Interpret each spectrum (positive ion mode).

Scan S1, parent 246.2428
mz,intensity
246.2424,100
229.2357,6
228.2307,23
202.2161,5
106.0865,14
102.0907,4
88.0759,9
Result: Ion formula C14H32NO2+; adduct and structure open. Likely class: Fatty Acyls. Estimated probability 1.00. Elutes at 5.0 min.
Peak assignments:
m/z 202.2161 C12H28NO+ loss of C2H4O
m/z 246.2424 precursor

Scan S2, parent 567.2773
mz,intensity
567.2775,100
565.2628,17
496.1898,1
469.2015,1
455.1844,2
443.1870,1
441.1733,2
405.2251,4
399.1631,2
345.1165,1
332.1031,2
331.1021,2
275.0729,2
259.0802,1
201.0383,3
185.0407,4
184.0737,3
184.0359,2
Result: Tentative composition C27H44NaO11+. Elutes at 5.1 min.

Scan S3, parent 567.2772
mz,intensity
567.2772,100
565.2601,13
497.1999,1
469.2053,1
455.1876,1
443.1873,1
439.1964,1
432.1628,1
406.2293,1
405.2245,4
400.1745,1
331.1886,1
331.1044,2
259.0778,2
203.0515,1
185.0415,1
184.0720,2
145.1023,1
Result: C27H44NaO11+; most likely C27H44O11 as [M+Na]+. No structure assigned. Elutes at 5.2 min.

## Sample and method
Source: Macrocystis
Mass spectrometer: maXis
Preparation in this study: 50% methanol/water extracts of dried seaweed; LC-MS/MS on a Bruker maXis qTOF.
Sample: extract: 50% methanol/water; material: seaweed thallus
Title: Macroalgae samples from Kona, HI
Keywords: seaweed, macroalgae
